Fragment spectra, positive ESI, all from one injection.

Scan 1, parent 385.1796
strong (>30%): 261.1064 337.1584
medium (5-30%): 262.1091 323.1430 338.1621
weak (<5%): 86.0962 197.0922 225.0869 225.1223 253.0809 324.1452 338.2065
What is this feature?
Tentative composition C13H26N6NaO6+. Eluted at 3.4 min.
Peak formulas, by exact mass: 261.1064 C8H15N5O5+•; 323.1430 C11H20N6NaO4+ (C2H6O2 lost); 337.1584 C12H22N6NaO4+ (CH4O2 lost)
Ranked candidates for C13H26N6O6 [M+Na]+: COCN(COC)c1nc(N(CO)CO)nc(N(COC)COC)n1, p=0.32; COCN(CO)c1nc(N(CO)COC)nc(N(COC)COC)n1, p=0.12; other, p=0.56

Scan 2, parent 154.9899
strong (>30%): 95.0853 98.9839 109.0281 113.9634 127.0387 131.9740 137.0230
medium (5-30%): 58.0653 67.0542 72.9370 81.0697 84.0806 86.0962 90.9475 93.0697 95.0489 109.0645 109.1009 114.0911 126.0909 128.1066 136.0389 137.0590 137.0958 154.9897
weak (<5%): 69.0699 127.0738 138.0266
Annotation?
Likely iron adduct ion: FeC4H7N2O+. Eluted at 3.4 min.

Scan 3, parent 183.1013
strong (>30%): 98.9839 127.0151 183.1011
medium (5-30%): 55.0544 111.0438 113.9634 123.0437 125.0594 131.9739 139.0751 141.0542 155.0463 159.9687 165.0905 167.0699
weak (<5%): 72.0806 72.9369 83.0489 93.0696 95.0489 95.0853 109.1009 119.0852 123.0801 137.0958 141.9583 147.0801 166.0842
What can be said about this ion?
Composition C10H15O3+; not identified further. Some main peaks are unassigned, so the spectrum may be mixed. Eluted at 3.5 min.

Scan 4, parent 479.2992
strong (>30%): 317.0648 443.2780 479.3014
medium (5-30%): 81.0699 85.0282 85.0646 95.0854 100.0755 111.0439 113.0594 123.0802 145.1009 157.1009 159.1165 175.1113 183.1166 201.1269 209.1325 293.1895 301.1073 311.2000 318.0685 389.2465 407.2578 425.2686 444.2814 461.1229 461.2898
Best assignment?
Ion C27H43O7+, likely [M+H]+ of C27H42O7; structure open. Eluted at 3.5 min.
Peak formulas, by exact mass: 81.0699 C6H9+; 85.0282 C4H5O2+; 85.0646 C5H9O+; 95.0854 C7H11+; 111.0439 C6H7O2+; 113.0594 C6H9O2+; 123.0802 C8H11O+; 145.1009 C11H13+; 157.1009 C12H13+; 159.1165 C12H15+; 175.1113 C12H15O+; 183.1166 C14H15+; 201.1269 C14H17O+; 209.1325 C16H17+; 389.2465 C27H33O2+ (H10O5 lost); 407.2578 C27H35O3+ (H8O4 lost); 425.2686 C27H37O4+ (3 H2O lost); 443.2780 C27H39O5+ (2 H2O lost); 461.2898 C27H41O6+ (H2O lost); 479.3014 C27H43O7+ precursor

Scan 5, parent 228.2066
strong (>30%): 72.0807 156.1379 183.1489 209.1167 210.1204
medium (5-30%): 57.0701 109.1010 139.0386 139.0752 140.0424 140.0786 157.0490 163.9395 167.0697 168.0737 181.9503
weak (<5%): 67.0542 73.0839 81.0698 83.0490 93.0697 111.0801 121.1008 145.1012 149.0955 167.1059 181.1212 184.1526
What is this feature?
Composition C12H26N3O+; not identified further. A better scan would help confirm this. Eluted at 3.6 min.
Peak formulas, by exact mass: 57.0701 C4H9+; 67.0542 C5H7+; 72.0807 C4H10N+; 83.0490 C5H7O+; 109.1010 C8H13+; 156.1379 C9H18NO+ (C3H8N2 lost); 183.1489 C10H19N2O+ (C2H7N lost)

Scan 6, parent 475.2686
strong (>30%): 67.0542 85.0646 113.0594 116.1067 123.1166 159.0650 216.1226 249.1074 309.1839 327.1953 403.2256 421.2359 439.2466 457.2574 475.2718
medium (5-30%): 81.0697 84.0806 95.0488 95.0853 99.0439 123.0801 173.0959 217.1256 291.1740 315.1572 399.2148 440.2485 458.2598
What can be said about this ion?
Losses from the precursor: H2O to 457.2574, 2 H2O to 439.2466. By mass alone: 159.0650 C7H11O4+, 123.1166 C9H15+, 123.0801 C8H11O+, 116.1067 C6H14NO+, 113.0594 C6H9O2+, 99.0439 C5H7O2+, 95.0853 C7H11+, 95.0488 C6H7O+, 85.0646 C5H9O+, 84.0806 C5H10N+, 81.0697 C6H9+, 67.0542 C5H7+. Often a marker: 84.0806 (lysine or pipecolate immonium); isomers are possible. Formula: undetermined. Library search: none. Eluted at 3.6 min.

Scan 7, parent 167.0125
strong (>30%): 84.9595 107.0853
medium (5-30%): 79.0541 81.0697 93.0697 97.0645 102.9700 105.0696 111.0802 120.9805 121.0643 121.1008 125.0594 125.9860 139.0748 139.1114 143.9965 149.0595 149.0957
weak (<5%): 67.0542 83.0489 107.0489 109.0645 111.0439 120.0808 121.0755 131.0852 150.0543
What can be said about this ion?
Likely inorganic or metal-containing ion. A better scan would help confirm this. Eluted at 3.6 min.

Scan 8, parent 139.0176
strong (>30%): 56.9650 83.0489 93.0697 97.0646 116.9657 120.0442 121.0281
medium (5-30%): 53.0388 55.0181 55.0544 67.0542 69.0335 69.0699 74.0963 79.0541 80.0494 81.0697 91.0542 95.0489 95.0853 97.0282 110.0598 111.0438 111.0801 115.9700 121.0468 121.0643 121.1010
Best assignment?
By mass alone: 55.0544 C4H7+. Formula: undetermined. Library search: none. Eluted at 3.6 min.

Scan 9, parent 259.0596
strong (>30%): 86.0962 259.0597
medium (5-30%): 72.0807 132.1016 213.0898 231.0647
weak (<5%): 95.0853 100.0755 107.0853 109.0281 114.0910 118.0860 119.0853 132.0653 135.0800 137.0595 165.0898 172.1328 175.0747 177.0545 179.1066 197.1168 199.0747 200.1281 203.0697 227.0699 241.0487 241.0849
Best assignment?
Losses from the precursor: CO to 231.0647. By mass alone: 132.0653 C5H10NO3+, 118.0860 C5H12NO2+, 109.0281 C6H5O2+, 100.0755 C5H10NO+, 72.0807 C4H10N+. Formula: undetermined. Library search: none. Eluted at 3.6 min.

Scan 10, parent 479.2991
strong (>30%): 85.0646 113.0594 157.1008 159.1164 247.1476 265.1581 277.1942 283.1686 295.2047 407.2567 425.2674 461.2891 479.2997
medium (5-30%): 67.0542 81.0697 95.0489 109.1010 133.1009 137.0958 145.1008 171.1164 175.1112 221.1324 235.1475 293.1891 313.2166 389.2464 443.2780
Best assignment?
Ion C27H43O7+, likely [M+H]+ of C27H42O7; structure open. Likely class: Steroids and steroid derivatives. Eluted at 3.7 min.
Peak formulas, by exact mass: 67.0542 C5H7+; 81.0697 C6H9+; 85.0646 C5H9O+; 95.0489 C6H7O+; 109.1010 C8H13+; 113.0594 C6H9O2+; 133.1009 C10H13+; 137.0958 C9H13O+; 145.1008 C11H13+; 157.1008 C12H13+; 159.1164 C12H15+; 171.1164 C13H15+; 175.1112 C12H15O+; 221.1324 C17H17+; 235.1475 C18H19+; 247.1476 C19H19+; 313.2166 C21H29O2+; 389.2464 C27H33O2+ (H10O5 lost); 407.2567 C27H35O3+ (H8O4 lost); 425.2674 C27H37O4+ (3 H2O lost); 443.2780 C27H39O5+ (2 H2O lost); 461.2891 C27H41O6+ (H2O lost); 479.2997 C27H43O7+ precursor

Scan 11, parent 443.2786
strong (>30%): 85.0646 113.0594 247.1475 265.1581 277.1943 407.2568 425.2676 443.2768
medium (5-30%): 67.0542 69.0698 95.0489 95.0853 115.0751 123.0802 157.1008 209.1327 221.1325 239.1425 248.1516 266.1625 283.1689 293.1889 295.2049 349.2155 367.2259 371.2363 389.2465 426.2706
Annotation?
Tentative composition C27H39O5+. This ion alone may not settle the call. Eluted at 3.7 min.
Peak formulas, by exact mass: 67.0542 C5H7+; 69.0698 C5H9+; 85.0646 C5H9O+; 95.0489 C6H7O+; 95.0853 C7H11+; 113.0594 C6H9O2+; 115.0751 C6H11O2+; 123.0802 C8H11O+; 157.1008 C12H13+; 209.1327 C16H17+; 221.1325 C17H17+; 239.1425 C17H19O+; 265.1581 C19H21O+; 277.1943 C21H25+; 283.1689 C19H23O2+; 293.1889 C21H25O+; 295.2049 C21H27O+; 349.2155 C24H29O2+ (C3H10O3 lost); 367.2259 C24H31O3+ (C3H8O2 lost); 371.2363 C27H31O+ (H8O4 lost); 389.2465 C27H33O2+ (3 H2O lost); 407.2568 C27H35O3+ (2 H2O lost); 425.2676 C27H37O4+ (H2O lost); 443.2768 C27H39O5+ precursor

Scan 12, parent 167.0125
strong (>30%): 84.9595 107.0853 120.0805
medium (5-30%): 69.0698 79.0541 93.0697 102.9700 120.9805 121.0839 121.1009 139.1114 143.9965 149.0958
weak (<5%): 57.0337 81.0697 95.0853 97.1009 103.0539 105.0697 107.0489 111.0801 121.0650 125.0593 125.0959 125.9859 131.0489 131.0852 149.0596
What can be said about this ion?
Likely inorganic or metal-containing ion. A better scan would help confirm this. Eluted at 3.8 min.

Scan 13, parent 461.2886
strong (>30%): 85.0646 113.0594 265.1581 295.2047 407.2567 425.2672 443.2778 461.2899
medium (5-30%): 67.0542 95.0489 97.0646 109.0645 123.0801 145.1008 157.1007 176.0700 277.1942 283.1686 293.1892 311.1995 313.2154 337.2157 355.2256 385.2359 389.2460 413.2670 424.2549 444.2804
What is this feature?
Ion C27H41O6+, likely [M+H]+ of C27H40O6; structure open. Eluted at 3.9 min.
Peak formulas, by exact mass: 67.0542 C5H7+; 85.0646 C5H9O+; 95.0489 C6H7O+; 97.0646 C6H9O+; 109.0645 C7H9O+; 113.0594 C6H9O2+; 123.0801 C8H11O+; 145.1008 C11H13+; 157.1007 C12H13+; 283.1686 C19H23O2+; 295.2047 C21H27O+; 311.1995 C21H27O2+; 313.2154 C21H29O2+; 355.2256 C23H31O3+; 385.2359 C24H33O4+ (C3H8O2 lost); 389.2460 C27H33O2+ (H8O4 lost); 407.2567 C27H35O3+ (3 H2O lost); 413.2670 C26H37O4+ (CH4O2 lost); 425.2672 C27H37O4+ (2 H2O lost); 443.2778 C27H39O5+ (H2O lost); 461.2899 C27H41O6+ precursor

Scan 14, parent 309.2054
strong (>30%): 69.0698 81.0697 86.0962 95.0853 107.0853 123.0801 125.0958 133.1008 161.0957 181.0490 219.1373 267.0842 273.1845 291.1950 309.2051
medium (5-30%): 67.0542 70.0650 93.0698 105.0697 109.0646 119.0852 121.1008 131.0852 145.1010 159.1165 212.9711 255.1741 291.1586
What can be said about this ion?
Losses from the precursor: H2O to 291.1950, 2 H2O to 273.1845, 3 H2O to 255.1741. By mass alone: 159.1165 C12H15+, 145.1010 C11H13+, 133.1008 C10H13+, 131.0852 C10H11+, 125.0958 C8H13O+, 123.0801 C8H11O+, 121.1008 C9H13+, 119.0852 C9H11+, 109.0646 C7H9O+, 107.0853 C8H11+, 105.0697 C8H9+, 95.0853 C7H11+, 93.0698 C7H9+, 86.0962 C5H12N+, 81.0697 C6H9+, 70.0650 C4H8N+, 69.0698 C5H9+, 67.0542 C5H7+. Often a marker: 86.0962 (leucine or isoleucine immonium), 70.0650 (proline immonium); isomers are possible. Formula: undetermined. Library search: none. Eluted at 3.9 min.

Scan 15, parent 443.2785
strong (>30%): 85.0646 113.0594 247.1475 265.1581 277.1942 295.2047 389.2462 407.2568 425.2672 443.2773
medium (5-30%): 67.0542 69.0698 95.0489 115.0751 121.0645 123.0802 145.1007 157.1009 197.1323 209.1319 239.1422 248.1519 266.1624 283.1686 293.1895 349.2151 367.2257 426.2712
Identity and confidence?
Tentative composition C27H39O5+. A better scan would help confirm this. Eluted at 3.9 min.
Peak formulas, by exact mass: 67.0542 C5H7+; 69.0698 C5H9+; 85.0646 C5H9O+; 95.0489 C6H7O+; 113.0594 C6H9O2+; 115.0751 C6H11O2+; 121.0645 C8H9O+; 123.0802 C8H11O+; 145.1007 C11H13+; 157.1009 C12H13+; 197.1323 C15H17+; 209.1319 C16H17+; 239.1422 C17H19O+; 265.1581 C19H21O+; 277.1942 C21H25+; 283.1686 C19H23O2+; 293.1895 C21H25O+; 295.2047 C21H27O+; 349.2151 C24H29O2+ (C3H10O3 lost); 367.2257 C24H31O3+ (C3H8O2 lost); 389.2462 C27H33O2+ (3 H2O lost); 407.2568 C27H35O3+ (2 H2O lost); 425.2672 C27H37O4+ (H2O lost); 443.2773 C27H39O5+ precursor

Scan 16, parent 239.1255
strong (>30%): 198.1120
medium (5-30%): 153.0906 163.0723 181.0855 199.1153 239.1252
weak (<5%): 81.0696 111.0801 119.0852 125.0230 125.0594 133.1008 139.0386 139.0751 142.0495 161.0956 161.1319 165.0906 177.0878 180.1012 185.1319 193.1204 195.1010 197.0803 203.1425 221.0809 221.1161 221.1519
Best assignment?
Tentative composition C11H20NaO4+. This ion alone may not settle the call. Some main peaks are unassigned, so the spectrum may be mixed. Eluted at 4.0 min.

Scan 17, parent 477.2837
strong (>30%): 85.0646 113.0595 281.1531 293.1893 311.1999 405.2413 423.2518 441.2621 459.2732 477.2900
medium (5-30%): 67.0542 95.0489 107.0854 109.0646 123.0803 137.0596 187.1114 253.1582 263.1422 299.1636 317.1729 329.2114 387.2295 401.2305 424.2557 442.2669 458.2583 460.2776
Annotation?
Losses from the precursor: H2O to 459.2732, 2 H2O to 441.2621, 3 H2O to 423.2518. By mass alone: 137.0596 C8H9O2+, 123.0803 C8H11O+, 113.0595 C6H9O2+, 109.0646 C7H9O+, 107.0854 C8H11+, 95.0489 C6H7O+, 85.0646 C5H9O+, 67.0542 C5H7+. Candidate ion formulas, none certain: C28H37N4O3+ (83% of fragment height). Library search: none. Eluted at 4.1 min.

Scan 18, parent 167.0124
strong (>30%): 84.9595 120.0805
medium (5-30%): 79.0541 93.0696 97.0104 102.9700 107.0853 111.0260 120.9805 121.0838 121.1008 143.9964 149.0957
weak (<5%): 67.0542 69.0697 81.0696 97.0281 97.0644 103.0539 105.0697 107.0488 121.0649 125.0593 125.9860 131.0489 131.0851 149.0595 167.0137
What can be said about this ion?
Likely calcium adduct ion: CaC5H7N2O2+. A better scan would help confirm this. Eluted at 4.2 min.

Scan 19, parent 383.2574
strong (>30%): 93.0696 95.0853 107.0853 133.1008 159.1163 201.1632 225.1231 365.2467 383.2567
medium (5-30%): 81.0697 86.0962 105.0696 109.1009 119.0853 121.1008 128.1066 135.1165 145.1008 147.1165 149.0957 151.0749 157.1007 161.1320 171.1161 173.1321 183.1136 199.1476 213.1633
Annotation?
Losses from the precursor: H2O to 365.2467. By mass alone: 173.1321 C13H17+, 171.1161 C13H15+, 161.1320 C12H17+, 159.1163 C12H15+, 157.1007 C12H13+, 149.0957 C10H13O+, 147.1165 C11H15+, 145.1008 C11H13+, 135.1165 C10H15+, 133.1008 C10H13+, 128.1066 C7H14NO+, 121.1008 C9H13+, 119.0853 C9H11+, 109.1009 C8H13+, 107.0853 C8H11+, 105.0696 C8H9+, 95.0853 C7H11+, 93.0696 C7H9+, 86.0962 C5H12N+, 81.0697 C6H9+. Often a marker: 86.0962 (leucine or isoleucine immonium); isomers are possible. Formula: undetermined. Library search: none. Eluted at 4.2 min.

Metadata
Organism or sample type: Alternaria
Acquired on: Q Exactive
Method: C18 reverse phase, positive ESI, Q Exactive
Material: fungal culture extract
Time: 3 weeks
Extract: ethyl acetate
Title: Chemical and Genetic Fungal Diversity
Keywords: LCMS, ALTERNARIA
